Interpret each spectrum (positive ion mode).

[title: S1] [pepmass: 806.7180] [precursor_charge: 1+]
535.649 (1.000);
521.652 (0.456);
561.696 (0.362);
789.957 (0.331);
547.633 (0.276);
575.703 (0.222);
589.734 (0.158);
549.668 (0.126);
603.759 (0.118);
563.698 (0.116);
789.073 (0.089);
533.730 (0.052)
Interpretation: Ion formula C50H96NO6+; adduct and structure open. A better scan would help confirm this. Retention 4164 s.

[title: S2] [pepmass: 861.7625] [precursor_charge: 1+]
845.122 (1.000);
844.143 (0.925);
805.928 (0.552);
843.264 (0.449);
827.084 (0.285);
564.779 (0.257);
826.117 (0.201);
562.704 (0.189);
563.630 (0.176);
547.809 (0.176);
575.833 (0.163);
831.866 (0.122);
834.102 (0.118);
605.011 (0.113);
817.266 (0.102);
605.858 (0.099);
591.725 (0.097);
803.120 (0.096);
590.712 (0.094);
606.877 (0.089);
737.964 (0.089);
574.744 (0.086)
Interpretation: Ion formula probably C53H101N2O6+. This ion alone may not settle the call. Retention 4191 s.

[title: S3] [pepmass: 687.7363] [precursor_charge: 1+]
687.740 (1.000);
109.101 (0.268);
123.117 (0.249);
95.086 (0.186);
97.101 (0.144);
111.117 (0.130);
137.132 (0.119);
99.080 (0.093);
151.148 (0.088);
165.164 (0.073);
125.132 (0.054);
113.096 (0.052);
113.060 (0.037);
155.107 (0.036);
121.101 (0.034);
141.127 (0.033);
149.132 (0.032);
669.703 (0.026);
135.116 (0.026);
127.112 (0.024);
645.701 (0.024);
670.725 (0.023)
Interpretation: By mass alone: 165.164 C12H21+, 151.148 C11H19+, 149.132 C11H17+, 137.132 C10H17+, 135.116 C10H15+, 125.132 C9H17+, 123.117 C9H15+, 121.101 C9H13+, 111.117 C8H15+, 109.101 C8H13+, 97.101 C7H13+, 95.086 C7H11+. Formula candidates: C48H95O+, score 0.41. Retention 4205 s.

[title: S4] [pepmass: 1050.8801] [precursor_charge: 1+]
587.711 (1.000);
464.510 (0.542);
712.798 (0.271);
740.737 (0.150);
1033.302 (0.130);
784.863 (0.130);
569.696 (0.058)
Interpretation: Ion formula probably C63H121NO8P+. Retention 4182 s.

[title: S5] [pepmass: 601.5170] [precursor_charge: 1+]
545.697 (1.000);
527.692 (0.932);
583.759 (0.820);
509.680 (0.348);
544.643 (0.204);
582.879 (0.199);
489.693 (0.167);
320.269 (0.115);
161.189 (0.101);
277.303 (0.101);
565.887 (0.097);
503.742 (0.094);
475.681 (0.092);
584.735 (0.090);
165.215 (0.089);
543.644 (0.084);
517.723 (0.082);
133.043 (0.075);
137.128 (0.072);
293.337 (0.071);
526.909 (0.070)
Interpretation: Ion formula probably C39H69O4+. A better scan would help confirm this. Retention 4209 s.

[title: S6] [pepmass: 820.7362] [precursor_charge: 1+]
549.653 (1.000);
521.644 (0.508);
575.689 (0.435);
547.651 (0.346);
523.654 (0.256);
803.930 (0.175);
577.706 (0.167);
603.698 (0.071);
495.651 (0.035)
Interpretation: Ion formula C51H98NO6+; adduct and structure open. A better scan would help confirm this. Retention 4201 s.

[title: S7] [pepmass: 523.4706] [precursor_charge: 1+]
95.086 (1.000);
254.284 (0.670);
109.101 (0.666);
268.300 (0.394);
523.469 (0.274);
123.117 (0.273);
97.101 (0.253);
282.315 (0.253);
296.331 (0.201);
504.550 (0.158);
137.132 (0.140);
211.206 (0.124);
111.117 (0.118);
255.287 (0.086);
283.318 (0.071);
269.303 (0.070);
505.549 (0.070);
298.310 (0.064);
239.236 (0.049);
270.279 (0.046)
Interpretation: Ion formula probably C33H63O4+. Retention 4185 s.
Fragment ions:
- 95.086 C7H11+
- 97.101 C7H13+
- 109.101 C8H13+
- 111.117 C8H15+
- 123.117 C9H15+
- 137.132 C10H17+
- 211.206 C14H27O+
- 239.236 C16H31O+
- 523.469 C33H63O4+ (precursor)

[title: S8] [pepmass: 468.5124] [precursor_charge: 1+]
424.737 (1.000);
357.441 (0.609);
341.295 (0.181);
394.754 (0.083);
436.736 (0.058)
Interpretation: Ion formula probably C31H66NO+. Retention 4211 s.

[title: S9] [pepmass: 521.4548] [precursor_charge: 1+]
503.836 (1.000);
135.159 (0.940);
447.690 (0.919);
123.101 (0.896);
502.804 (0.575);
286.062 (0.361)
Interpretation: Ion formula C33H61O4+; adduct and structure open. A better scan would help confirm this. Retention 4193 s.

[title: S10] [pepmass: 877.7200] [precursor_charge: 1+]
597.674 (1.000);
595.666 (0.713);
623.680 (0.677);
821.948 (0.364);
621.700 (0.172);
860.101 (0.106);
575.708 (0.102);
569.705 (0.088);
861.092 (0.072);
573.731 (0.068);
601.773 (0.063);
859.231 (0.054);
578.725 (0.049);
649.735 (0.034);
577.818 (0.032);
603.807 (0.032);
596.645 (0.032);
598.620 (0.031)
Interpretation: Ion formula C55H98NaO6+; adduct and structure open. A better scan would help confirm this. Retention 4212 s.

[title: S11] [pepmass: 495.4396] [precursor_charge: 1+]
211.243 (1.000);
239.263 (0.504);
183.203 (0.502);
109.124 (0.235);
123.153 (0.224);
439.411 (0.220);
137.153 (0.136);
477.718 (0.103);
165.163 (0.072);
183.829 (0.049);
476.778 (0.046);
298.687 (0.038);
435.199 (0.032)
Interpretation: Ion formula C31H59O4+; adduct and structure open. A better scan would help confirm this. Retention 4191 s.

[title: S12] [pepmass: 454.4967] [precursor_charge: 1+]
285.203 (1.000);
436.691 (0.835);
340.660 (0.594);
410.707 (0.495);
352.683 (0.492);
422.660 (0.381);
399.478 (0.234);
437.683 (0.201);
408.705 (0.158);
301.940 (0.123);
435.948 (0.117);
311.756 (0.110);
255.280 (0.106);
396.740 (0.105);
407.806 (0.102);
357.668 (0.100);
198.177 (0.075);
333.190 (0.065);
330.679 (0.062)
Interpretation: Ion formula C30H64NO+; adduct and structure open. A better scan would help confirm this. Retention 4201 s.

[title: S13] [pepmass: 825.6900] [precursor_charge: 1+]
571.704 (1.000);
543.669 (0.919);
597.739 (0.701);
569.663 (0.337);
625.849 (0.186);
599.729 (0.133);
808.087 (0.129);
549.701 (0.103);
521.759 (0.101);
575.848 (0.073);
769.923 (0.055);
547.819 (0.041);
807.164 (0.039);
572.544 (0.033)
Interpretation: Ion formula probably C51H94NaO6+. A better scan would help confirm this. Retention 4195 s.

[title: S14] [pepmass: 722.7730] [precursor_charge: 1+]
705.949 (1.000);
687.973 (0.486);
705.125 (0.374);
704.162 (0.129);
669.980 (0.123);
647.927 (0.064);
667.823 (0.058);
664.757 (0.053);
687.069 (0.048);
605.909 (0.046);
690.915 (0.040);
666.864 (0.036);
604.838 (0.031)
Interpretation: Ion formula probably C48H100NO2+. A better scan would help confirm this. Much of the strong signal is not assigned to this ion. Retention 4194 s.

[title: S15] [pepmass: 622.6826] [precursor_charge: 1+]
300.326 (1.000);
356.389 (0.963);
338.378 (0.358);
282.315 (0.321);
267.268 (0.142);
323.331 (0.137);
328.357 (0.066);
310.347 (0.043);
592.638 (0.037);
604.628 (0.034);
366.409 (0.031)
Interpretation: Reads as inorganic or metal-containing ion. A better scan would help confirm this. Retention 4202 s.

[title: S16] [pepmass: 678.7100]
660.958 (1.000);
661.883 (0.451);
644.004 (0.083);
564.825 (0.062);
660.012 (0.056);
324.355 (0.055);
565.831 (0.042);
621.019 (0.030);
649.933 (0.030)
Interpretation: Ion formula probably C45H92NO2+. A better scan would help confirm this. Retention 4156 s.

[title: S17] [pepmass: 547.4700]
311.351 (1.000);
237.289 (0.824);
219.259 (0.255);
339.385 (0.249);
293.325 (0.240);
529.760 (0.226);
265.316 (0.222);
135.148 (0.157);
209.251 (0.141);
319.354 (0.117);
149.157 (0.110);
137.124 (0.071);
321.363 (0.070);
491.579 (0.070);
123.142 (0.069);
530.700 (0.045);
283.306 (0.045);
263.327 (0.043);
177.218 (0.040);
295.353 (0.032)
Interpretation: Ion formula C35H63O4+; adduct and structure open. A better scan would help confirm this. Retention 4198 s.

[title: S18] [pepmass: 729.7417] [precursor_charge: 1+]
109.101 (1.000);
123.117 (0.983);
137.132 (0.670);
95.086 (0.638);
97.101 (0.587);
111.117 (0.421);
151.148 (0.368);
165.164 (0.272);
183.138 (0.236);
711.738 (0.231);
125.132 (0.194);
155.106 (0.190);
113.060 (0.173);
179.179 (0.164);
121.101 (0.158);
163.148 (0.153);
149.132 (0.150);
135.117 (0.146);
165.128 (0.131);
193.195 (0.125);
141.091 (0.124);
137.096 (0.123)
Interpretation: By mass alone: 165.164 C12H21+, 165.128 C11H17O+, 163.148 C12H19+, 151.148 C11H19+, 149.132 C11H17+, 137.132 C10H17+, 135.117 C10H15+, 125.132 C9H17+, 123.117 C9H15+, 121.101 C9H13+, 111.117 C8H15+, 109.101 C8H13+, 97.101 C7H13+, 95.086 C7H11+. Formula candidates: C50H97O2+, score 0.33. Retention 4204 s.

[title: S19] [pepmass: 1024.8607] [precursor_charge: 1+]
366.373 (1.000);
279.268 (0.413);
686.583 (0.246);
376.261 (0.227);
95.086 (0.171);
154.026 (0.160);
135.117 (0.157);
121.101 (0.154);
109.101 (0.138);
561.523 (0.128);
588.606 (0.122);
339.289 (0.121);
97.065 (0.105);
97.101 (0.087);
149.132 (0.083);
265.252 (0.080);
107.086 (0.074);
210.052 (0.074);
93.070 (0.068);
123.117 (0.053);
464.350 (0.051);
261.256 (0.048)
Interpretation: By mass alone: 149.132 C11H17+, 135.117 C10H15+, 123.117 C9H15+, 121.101 C9H13+, 109.101 C8H13+, 107.086 C8H11+, 97.101 C7H13+, 95.086 C7H11+, 93.070 C7H9+. Retention 4176 s.

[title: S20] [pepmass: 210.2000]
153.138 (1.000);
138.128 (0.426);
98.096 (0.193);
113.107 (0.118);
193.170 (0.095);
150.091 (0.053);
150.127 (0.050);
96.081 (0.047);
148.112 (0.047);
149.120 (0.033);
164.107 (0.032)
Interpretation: Unknown. Retention 4196 s.

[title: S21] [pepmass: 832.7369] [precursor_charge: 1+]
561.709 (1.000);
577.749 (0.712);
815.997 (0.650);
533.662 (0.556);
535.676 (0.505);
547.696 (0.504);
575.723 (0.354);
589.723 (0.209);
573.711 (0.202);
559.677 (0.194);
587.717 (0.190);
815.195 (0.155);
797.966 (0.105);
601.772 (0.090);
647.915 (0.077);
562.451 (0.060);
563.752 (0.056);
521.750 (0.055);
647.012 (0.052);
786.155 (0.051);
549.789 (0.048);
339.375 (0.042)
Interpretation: Ion formula probably C52H98NO6+. Retention 4178 s.

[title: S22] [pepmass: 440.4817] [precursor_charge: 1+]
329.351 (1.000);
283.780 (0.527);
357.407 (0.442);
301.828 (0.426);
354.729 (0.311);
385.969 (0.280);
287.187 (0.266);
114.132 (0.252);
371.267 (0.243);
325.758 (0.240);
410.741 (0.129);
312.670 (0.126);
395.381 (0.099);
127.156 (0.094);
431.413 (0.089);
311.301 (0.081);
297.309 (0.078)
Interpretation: Ion formula C29H62NO+; adduct and structure open. A better scan would help confirm this. Retention 4188 s.

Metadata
Source: Homo sapiens
Acquired on: LTQ Orbitrap Velos
Preparation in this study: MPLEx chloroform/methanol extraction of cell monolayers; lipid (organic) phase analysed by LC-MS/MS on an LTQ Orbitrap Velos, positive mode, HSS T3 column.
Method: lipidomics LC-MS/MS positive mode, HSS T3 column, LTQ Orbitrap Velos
Treatment: mock infection
Time: 12 h
Material: primary human airway epithelial cells
Title: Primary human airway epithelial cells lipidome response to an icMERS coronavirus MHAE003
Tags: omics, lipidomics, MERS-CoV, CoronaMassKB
